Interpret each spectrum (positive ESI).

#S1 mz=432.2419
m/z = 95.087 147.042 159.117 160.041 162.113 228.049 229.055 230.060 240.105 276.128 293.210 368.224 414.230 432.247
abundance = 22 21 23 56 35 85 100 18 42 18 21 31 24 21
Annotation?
Best ion formula, uncertain: C21H38NO6S+. A better scan would help confirm this. tR 4.6 min.
Peak assignments: 147.042 = C9H7O2+ | 159.117 = C12H15+ | 160.041 = C6H10NO2S+ | 162.113 = C7H16NO3+ | 240.105 = C12H18NO2S+ | 276.128 = C12H22NO4S+ | 293.210 = C18H29O3+ | 368.224 = C20H34NO3S+ | 414.230 = C21H36NO5S+

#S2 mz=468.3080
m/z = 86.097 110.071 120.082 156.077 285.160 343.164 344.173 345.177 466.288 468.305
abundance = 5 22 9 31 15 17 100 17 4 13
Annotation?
Best ion formula, uncertain: C24H42N3O6+. A better scan would help confirm this. Some main peaks are unassigned, so the spectrum may be mixed. tR 4.0 min.

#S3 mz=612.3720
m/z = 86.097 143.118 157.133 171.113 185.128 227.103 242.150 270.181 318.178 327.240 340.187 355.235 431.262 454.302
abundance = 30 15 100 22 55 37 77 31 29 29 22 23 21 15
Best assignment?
By mass alone: 86.097 C5H12N+. Often a marker: 86.097 (leucine or isoleucine immonium); isomers are possible. tR 4.0 min.

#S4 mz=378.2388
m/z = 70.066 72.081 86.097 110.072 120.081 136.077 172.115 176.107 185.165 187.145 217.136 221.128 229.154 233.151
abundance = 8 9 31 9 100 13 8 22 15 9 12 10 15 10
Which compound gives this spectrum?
Tentatively Ile-Phe-Val, CCC(C)C(N)C(=O)NC(Cc1ccccc1)C(=O)NC(C(=O)O)C(C)C or a related isomer (C20H31N3O4, [M+H]+). tR 3.5 min.
Peak assignments: 70.066 = C4H8N+ | 72.081 = C4H10N+ | 86.097 = C5H12N+ | 120.081 = C8H10N+ | 136.077 = C8H10NO+ | 176.107 = C11H14NO+ | 185.165 = C10H21N2O+ | 187.145 = C9H19N2O2+ | 221.128 = C12H17N2O2+ | 229.154 = C11H21N2O3+

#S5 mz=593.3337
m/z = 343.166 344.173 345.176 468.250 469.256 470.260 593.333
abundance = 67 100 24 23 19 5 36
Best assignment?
Likely formula C33H44N4O6 ([M+H]+, ion C33H45N4O6+). Likely class: Tetrapyrroles and derivatives. tR 4.3 min.
Structure candidates for C33H44N4O6 [M+H]+, most likely first: CCC1=C(C)C(=O)NC1CC1=NC(=Cc2[nH]c(CC3NC(=O)C(CC)C3C)c(C)c2CCC(=O)O)C(CCC(=O)O)=C1C (in silico) (0.12) | CCC=C(C)C(Cc1[nH]c(C=C2N=C(CC3NC(=O)C(C)=C3CC)C(C)=C2CCC(=O)O)c(CCC(=O)O)c1C)NC=O (0.04) | something else (0.84)
Peak assignments: 344.173 = C22H22N3O+ | 469.256 = C28H37O6+ | 593.333 = C33H45N4O6+ precursor

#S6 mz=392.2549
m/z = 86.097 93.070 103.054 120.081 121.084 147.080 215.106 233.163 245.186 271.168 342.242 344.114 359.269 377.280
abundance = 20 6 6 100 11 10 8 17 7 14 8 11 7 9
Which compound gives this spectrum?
Likely formula C21H33N3O4 ([M+H]+, ion C21H34N3O4+). tR 4.0 min.
Structure candidates for C21H33N3O4 [M+H]+, most likely first: Phe-Leu-Ile, CCC(C)C(NC(=O)C(CC(C)C)NC(=O)C(N)Cc1ccccc1)C(=O)O (0.16) | Phe-Ile-Leu, CCC(C)C(NC(=O)C(N)Cc1ccccc1)C(=O)NC(CC(C)C)C(=O)O (0.13) | Phe-Ile-Ile, CCC(C)C(NC(=O)C(NC(=O)C(N)Cc1ccccc1)C(C)CC)C(=O)O (0.12) | Phe-Leu-Leu, CC(C)CC(NC(=O)C(CC(C)C)NC(=O)C(N)Cc1ccccc1)C(=O)O (0.08) | Leu-Phe-Leu, CC(C)CC(N)C(=O)NC(Cc1ccccc1)C(=O)NC(CC(C)C)C(=O)O (0.04) | something else (0.47)
Peak assignments: 86.097 = C5H12N+ | 93.070 = C7H9+ | 103.054 = C8H7+ | 120.081 = C8H10N+ | 147.080 = C10H11O+ | 215.106 = C14H15O2+ | 233.163 = C14H21N2O+ | 245.186 = C12H25N2O3+ | 271.168 = C18H23O2+

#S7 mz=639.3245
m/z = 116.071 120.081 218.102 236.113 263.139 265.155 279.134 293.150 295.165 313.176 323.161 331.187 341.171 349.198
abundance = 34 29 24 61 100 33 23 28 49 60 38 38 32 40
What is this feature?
Likely formula C30H46N4O11 ([M+H]+, ion C30H47N4O11+). A better scan would help confirm this. tR 3.5 min.
Structure candidates for C30H46N4O11 [M+H]+, most likely first: CC(C)CC(NC(=O)C(NCC(=O)C(O)C(O)C(O)CO)C(C)O)C(=O)NC(Cc1ccccc1)C(=O)N1CCCC1C(=O)O (in silico) (0.07) | CCC(C)C(NC(=O)C(NCC(=O)C(O)C(O)C(O)CO)C(C)O)C(=O)NC(Cc1ccccc1)C(=O)N1CCCC1C(=O)O (in silico) (0.07) | something else (0.86)
Peak assignments: 116.071 = C5H10NO2+ | 120.081 = C8H10N+ | 218.102 = C9H16NO5+ | 236.113 = C9H18NO6+ | 263.139 = C14H19N2O3+ | 265.155 = C14H21N2O3+ | 279.134 = C14H19N2O4+

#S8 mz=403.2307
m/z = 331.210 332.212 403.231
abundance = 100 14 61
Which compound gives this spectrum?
Likely formula C18H36O8 ([M+Na]+, ion C18H36NaO8+). tR 4.4 min.
Structure candidates for C18H36O8 [M+Na]+, most likely first: CC(O)COC(C)COC(C)COC(C)COC(C)COCCC(=O)O (0.30) | CCC(C)COCCOCCOCCOCCOCCOCCC(=O)O (0.12) | CC(O)COC(C)COC(C)COC(C)COC(C)COC(C)C(=O)O (in silico) (0.03) | something else (0.55)

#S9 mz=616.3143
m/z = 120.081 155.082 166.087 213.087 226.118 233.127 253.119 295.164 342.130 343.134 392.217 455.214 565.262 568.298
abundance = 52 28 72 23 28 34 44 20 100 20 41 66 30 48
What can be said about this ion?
By mass alone: 120.081 C8H10N+. Often a marker: 120.081 (phenylalanine immonium); isomers are possible. tR 4.1 min.

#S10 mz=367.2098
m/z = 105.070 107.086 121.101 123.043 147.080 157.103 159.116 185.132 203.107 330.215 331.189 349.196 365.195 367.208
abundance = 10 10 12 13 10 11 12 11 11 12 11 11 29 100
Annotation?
Losses from the precursor: 2 H2O to 331.189. By mass alone: 159.116 C12H15+, 121.101 C9H13+, 107.086 C8H11+, 105.070 C8H9+. tR 4.2 min.

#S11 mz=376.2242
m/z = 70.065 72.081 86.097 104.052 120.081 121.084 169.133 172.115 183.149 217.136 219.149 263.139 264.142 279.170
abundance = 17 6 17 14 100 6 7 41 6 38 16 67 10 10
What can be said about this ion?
Likely formula C17H33N3O4S ([M+H]+, ion C17H34N3O4S+). A better scan would help confirm this. tR 3.6 min.
Peak assignments: 70.065 = C4H8N+ | 72.081 = C4H10N+ | 86.097 = C5H12N+ | 104.052 = C4H10NS+ | 120.081 = C8H10N+ | 169.133 = C9H17N2O+ | 172.115 = C9H18NS+ | 183.149 = C10H19N2O+ | 217.136 = C10H21N2OS+

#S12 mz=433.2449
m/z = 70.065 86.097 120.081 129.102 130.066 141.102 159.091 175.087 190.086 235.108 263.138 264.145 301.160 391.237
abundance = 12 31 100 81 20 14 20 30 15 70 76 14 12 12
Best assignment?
Losses from the precursor: C2H2O to 391.237. By mass alone: 120.081 C8H10N+, 86.097 C5H12N+, 70.065 C4H8N+. Often a marker: 120.081 (phenylalanine immonium), 86.097 (leucine or isoleucine immonium); isomers are possible. tR 3.9 min.

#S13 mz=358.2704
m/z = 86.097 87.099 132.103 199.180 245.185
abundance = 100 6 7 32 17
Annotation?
Likely formula C18H35N3O4 ([M+H]+, ion C18H36N3O4+). tR 3.6 min.
Structure candidates for C18H35N3O4 [M+H]+, most likely first: Leu-leu-leu, CC(C)CC(N)C(=O)NC(CC(C)C)C(=O)NC(CC(C)C)C(=O)O (0.15) | Ile-Ile-Ile, CCC(C)C(N)C(=O)NC(C(=O)NC(C(=O)O)C(C)CC)C(C)CC (0.04) | something else (0.81)
Peak assignments: 86.097 = C5H12N+ | 132.103 = C6H14NO2+ | 199.180 = C11H23N2O+ | 245.185 = C12H25N2O3+

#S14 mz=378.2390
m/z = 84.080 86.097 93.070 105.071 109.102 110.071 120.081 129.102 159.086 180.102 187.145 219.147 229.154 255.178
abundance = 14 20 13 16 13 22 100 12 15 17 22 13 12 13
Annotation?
Likely formula C20H31N3O4 ([M+H]+, ion C20H32N3O4+). A better scan would help confirm this. tR 3.7 min.
Structure candidates for C20H31N3O4 [M+H]+, most likely first: Phe-Val-Ile, CCC(C)C(NC(=O)C(NC(=O)C(N)Cc1ccccc1)C(C)C)C(=O)O (0.29) | Phe-Val-Leu, CC(C)CC(NC(=O)C(NC(=O)C(N)Cc1ccccc1)C(C)C)C(=O)O (0.07) | something else (0.64)
Peak assignments: 84.080 = C5H10N+ | 86.097 = C5H12N+ | 93.070 = C7H9+ | 105.071 = C8H9+ | 109.102 = C8H13+ | 110.071 = C5H8N3+ | 120.081 = C8H10N+ | 129.102 = C6H13N2O+ | 180.102 = C10H14NO2+ | 187.145 = C9H19N2O2+ | 219.147 = C13H19N2O+ | 229.154 = C11H21N2O3+

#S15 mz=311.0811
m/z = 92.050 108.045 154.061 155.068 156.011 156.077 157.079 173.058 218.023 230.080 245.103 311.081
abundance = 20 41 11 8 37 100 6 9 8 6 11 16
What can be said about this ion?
Likely Sulfadimethoxine, COc1cc(NS(=O)(=O)c2ccc(N)cc2)nc(OC)n1 (C12H14N4O4S, [M+H]+). Likely class: Benzene and substituted derivatives. tR 4.0 min.
Structure candidates for C12H14N4O4S [M+H]+, most likely first: Sulfadimethoxine, COc1cc(NS(=O)(=O)c2ccc(N)cc2)nc(OC)n1 (0.79) | sulphamoprine, COc1cc(OC)nc(NS(=O)(=O)c2ccc(N)cc2)n1 (0.09) | Sulfadoxine, COc1ncnc(NS(=O)(=O)c2ccc(N)cc2)c1OC (0.05) | something else (0.07)
Peak assignments: 92.050 = C6H6N+ | 108.045 = C6H6NO+ | 154.061 = C6H8N3O2+ | 156.011 = C6H6NO2S+ | 156.077 = C6H10N3O2+ | 218.023 = C6H8N3O4S+ | 245.103 = C12H13N4O2+ | 311.081 = C12H15N4O4S+ precursor

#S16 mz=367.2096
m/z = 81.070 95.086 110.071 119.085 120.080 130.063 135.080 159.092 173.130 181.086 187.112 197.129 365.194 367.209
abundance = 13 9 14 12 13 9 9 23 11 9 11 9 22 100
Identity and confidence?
By mass alone: 95.086 C7H11+. tR 4.1 min.

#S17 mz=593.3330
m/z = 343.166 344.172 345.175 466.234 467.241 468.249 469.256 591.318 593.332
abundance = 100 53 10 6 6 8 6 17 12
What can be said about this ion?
Likely formula C33H44N4O6 ([M+H]+, ion C33H45N4O6+). tR 4.3 min.
Structure candidates for C33H44N4O6 [M+H]+, most likely first: CCC1=C(C)C(=O)NC1CC1=NC(=Cc2[nH]c(CC3NC(=O)C(CC)C3C)c(C)c2CCC(=O)O)C(CCC(=O)O)=C1C (in silico) (0.12) | CCC=C(C)C(Cc1[nH]c(C=C2N=C(CC3NC(=O)C(C)=C3CC)C(C)=C2CCC(=O)O)c(CCC(=O)O)c1C)NC=O (0.04) | something else (0.84)
Peak assignments: 467.241 = C28H35O6+ | 469.256 = C28H37O6+ | 593.332 = C33H45N4O6+ precursor

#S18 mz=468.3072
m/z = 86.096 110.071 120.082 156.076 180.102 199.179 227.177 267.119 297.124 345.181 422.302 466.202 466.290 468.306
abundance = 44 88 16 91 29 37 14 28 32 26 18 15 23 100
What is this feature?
Likely formula C24H41N3O6 ([M+H]+, ion C24H42N3O6+). tR 4.1 min.
Structure candidates for C24H41N3O6 [M+H]+, most likely first: CCCCCCCCC1OOC(CCCCCCCC(=O)NC(Cc2cnc[nH]2)C(=O)O)O1 (in silico) (0.13) | something else (0.87)
Peak assignments: 86.096 = C5H12N+ | 110.071 = C5H8N3+ | 120.082 = C8H10N+ | 156.076 = C6H10N3O2+ | 180.102 = C10H14NO2+ | 199.179 = C11H23N2O+ | 227.177 = C17H23+ | 267.119 = C14H19O5+ | 422.302 = C23H40N3O4+ | 468.306 = C24H42N3O6+ precursor

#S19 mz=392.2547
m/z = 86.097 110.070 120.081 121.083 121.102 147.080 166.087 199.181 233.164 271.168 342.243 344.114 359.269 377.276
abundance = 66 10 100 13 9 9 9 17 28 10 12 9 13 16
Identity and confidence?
Tentatively Leu-Leu-Phe, CC(C)CC(N)C(=O)NC(CC(C)C)C(=O)NC(Cc1ccccc1)C(=O)O or a related isomer (C21H33N3O4, [M+H]+). tR 3.9 min.
Structure candidates for C21H33N3O4 [M+H]+, most likely first: Leu-Phe-Leu, CC(C)CC(N)C(=O)NC(Cc1ccccc1)C(=O)NC(CC(C)C)C(=O)O (0.10) | Leu-Leu-Phe, CC(C)CC(N)C(=O)NC(CC(C)C)C(=O)NC(Cc1ccccc1)C(=O)O (0.06) | Leu-Phe-Ile, CCC(C)C(NC(=O)C(Cc1ccccc1)NC(=O)C(N)CC(C)C)C(=O)O (0.03) | something else (0.81)
Peak assignments: 86.097 = C5H12N+ | 110.070 = C5H8N3+ | 120.081 = C8H10N+ | 121.102 = C9H13+ | 147.080 = C10H11O+ | 166.087 = C9H12NO2+ | 199.181 = C11H23N2O+ | 233.164 = C14H21N2O+ | 271.168 = C18H23O2+

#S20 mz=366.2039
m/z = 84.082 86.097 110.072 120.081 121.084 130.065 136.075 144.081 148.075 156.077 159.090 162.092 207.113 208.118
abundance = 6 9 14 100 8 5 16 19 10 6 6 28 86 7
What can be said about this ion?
Likely formula C18H27N3O5 ([M+H]+, ion C18H28N3O5+). Likely class: Polypeptides. tR 3.4 min.
Structure candidates for C18H27N3O5 [M+H]+, most likely first: Ser-Phe-Leu, CC(C)CC(NC(=O)C(Cc1ccccc1)NC(=O)C(N)CO)C(=O)O (0.23) | Ser-Phe-Ile, CCC(C)C(NC(=O)C(Cc1ccccc1)NC(=O)C(N)CO)C(=O)O (0.15) | something else (0.62)
Peak assignments: 86.097 = C5H12N+ | 120.081 = C8H10N+ | 130.065 = C9H8N+ | 136.075 = C8H10NO+ | 144.081 = C10H10N+ | 148.075 = C9H10NO+ | 156.077 = C6H10N3O2+ | 159.090 = C10H11N2+ | 162.092 = C10H12NO+ | 207.113 = C11H15N2O2+

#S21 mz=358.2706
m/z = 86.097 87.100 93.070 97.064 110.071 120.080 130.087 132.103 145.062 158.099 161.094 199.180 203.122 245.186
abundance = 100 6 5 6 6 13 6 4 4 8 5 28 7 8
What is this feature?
Tentatively Leu-leu-leu, CC(C)CC(N)C(=O)NC(CC(C)C)C(=O)NC(CC(C)C)C(=O)O or a related isomer (C18H35N3O4, [M+H]+). tR 3.5 min.
Structure candidates for C18H35N3O4 [M+H]+, most likely first: Leu-leu-leu, CC(C)CC(N)C(=O)NC(CC(C)C)C(=O)NC(CC(C)C)C(=O)O (0.19) | Ile-Ile-Ile, CCC(C)C(N)C(=O)NC(C(=O)NC(C(=O)O)C(C)CC)C(C)CC (0.05) | something else (0.76)
Peak assignments: 86.097 = C5H12N+ | 93.070 = C7H9+ | 97.064 = C6H9O+ | 110.071 = C5H8N3+ | 120.080 = C8H10N+ | 130.087 = C6H12NO2+ | 199.180 = C11H23N2O+ | 245.186 = C12H25N2O3+

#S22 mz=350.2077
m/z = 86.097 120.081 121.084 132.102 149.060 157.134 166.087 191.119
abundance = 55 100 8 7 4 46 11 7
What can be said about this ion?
Tentatively Ala-Leu-Phe, CC(C)CC(NC(=O)C(C)N)C(=O)NC(Cc1ccccc1)C(=O)O or a related isomer (C18H27N3O4, [M+H]+). Likely class: Polypeptides. tR 3.5 min.
Structure candidates for C18H27N3O4 [M+H]+, most likely first: Ala-Leu-Phe, CC(C)CC(NC(=O)C(C)N)C(=O)NC(Cc1ccccc1)C(=O)O (0.40) | Ala-Ile-Phe, CCC(C)C(NC(=O)C(C)N)C(=O)NC(Cc1ccccc1)C(=O)O (0.04) | Ala-Phe-Leu, CC(C)CC(NC(=O)C(Cc1ccccc1)NC(=O)C(C)N)C(=O)O (0.03) | something else (0.53)
Peak assignments: 86.097 = C5H12N+ | 120.081 = C8H10N+ | 132.102 = C6H14NO2+ | 149.060 = C9H9O2+ | 157.134 = C8H17N2O+ | 166.087 = C9H12NO2+ | 191.119 = C11H15N2O+

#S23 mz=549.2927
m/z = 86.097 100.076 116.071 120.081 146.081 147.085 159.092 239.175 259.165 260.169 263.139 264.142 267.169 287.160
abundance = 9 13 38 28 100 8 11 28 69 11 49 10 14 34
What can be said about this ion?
By mass alone: 120.081 C8H10N+, 116.071 C5H10NO2+, 86.097 C5H12N+. Often a marker: 120.081 (phenylalanine immonium); isomers are possible. tR 3.6 min.

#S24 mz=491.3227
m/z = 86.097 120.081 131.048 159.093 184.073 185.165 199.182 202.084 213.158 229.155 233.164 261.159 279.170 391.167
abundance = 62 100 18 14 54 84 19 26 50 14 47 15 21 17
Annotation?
By mass alone: 120.081 C8H10N+, 86.097 C5H12N+. Often a marker: 120.081 (phenylalanine immonium); isomers are possible. tR 4.2 min.

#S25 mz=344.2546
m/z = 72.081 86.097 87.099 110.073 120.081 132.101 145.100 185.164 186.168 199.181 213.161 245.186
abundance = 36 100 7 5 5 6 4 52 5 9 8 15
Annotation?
Tentatively Val-Leu-Ile, CCC(C)C(NC(=O)C(CC(C)C)NC(=O)C(N)C(C)C)C(=O)O or a related isomer (C17H33N3O4, [M+H]+). Likely class: Polypeptides. tR 3.4 min.
Structure candidates for C17H33N3O4 [M+H]+, most likely first: Val-Ile-Ile, CCC(C)C(NC(=O)C(NC(=O)C(N)C(C)C)C(C)CC)C(=O)O (0.06) | Val-Ile-Leu, CCC(C)C(NC(=O)C(N)C(C)C)C(=O)NC(CC(C)C)C(=O)O (0.04) | Val-Leu-Ile, CCC(C)C(NC(=O)C(CC(C)C)NC(=O)C(N)C(C)C)C(=O)O (0.03) | something else (0.87)
Peak assignments: 72.081 = C4H10N+ | 86.097 = C5H12N+ | 120.081 = C8H10N+ | 132.101 = C6H14NO2+ | 145.100 = C11H13+ | 185.164 = C10H21N2O+ | 199.181 = C11H23N2O+ | 213.161 = C11H21N2O2+ | 245.186 = C12H25N2O3+

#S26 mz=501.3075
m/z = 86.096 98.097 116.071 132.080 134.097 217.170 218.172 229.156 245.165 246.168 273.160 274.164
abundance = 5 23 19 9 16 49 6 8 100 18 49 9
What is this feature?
By mass alone: 134.097 C9H12N+, 132.080 C9H10N+, 116.071 C5H10NO2+, 98.097 C6H12N+. tR 4.5 min.

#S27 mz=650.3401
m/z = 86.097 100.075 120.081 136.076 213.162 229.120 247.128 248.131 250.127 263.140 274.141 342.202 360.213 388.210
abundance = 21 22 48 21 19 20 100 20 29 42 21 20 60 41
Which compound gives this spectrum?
Likely formula C31H47N5O10 ([M+H]+, ion C31H48N5O10+). A better scan would help confirm this. tR 3.8 min.
Peak assignments: 86.097 = C5H12N+ | 100.075 = C5H10NO+ | 120.081 = C8H10N+ | 136.076 = C8H10NO+ | 213.162 = C16H21+ | 247.128 = C10H19N2O5+ | 263.140 = C14H19N2O3+

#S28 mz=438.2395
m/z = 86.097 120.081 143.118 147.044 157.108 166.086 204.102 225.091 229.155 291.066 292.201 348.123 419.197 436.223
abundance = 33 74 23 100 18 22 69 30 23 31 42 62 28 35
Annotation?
Tentatively Dicoumaroyl Spermidine, O=C(C=Cc1ccc(O)cc1)NCCCCNCCCNC(=O)C=Cc1ccc(O)cc1 or a related isomer (C25H31N3O4, [M+H]+). A better scan would help confirm this. tR 3.5 min.
Structure candidates for C25H31N3O4 [M+H]+, most likely first: Dicoumaroyl Spermidine, O=C(C=Cc1ccc(O)cc1)NCCCCNCCCNC(=O)C=Cc1ccc(O)cc1 (0.43) | O=C1CC(c2ccc(O)cc2)NCCCN(C(=O)C=Cc2ccc(O)cc2)CCCCN1 (0.17) | something else (0.40)
Peak assignments: 86.097 = C5H12N+ | 120.081 = C8H10N+ | 143.118 = C7H15N2O+ | 147.044 = C9H7O2+ | 166.086 = C9H12NO2+ | 204.102 = C12H14NO2+ | 225.091 = C15H13O2+ | 229.155 = C11H21N2O3+ | 292.201 = C16H26N3O2+

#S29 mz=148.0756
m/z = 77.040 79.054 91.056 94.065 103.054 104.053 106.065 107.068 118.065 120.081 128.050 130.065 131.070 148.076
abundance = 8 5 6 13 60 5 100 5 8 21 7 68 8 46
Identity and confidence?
Likely O=C1CCc2ccccc2N1 (C9H9NO, [M+H]+). Likely class: Quinolines and derivatives. tR 3.5 min.
Structure candidates for C9H9NO [M+H]+, most likely first: O=C1CCc2ccccc2N1 (0.82) | something else (0.18)
Peak assignments: 79.054 = C6H7+ | 94.065 = C6H8N+ | 103.054 = C8H7+ | 106.065 = C7H8N+ | 118.065 = C8H8N+ | 120.081 = C8H10N+ | 130.065 = C9H8N+ | 148.076 = C9H10NO+ precursor

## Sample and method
Sample origin: Mus musculus
Instrument: maXis
Preparation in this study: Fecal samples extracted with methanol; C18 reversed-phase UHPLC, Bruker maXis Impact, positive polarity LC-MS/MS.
Extract: methanol
Method: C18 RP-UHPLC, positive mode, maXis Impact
Material: feces
Project: SEED Mouse Fecal
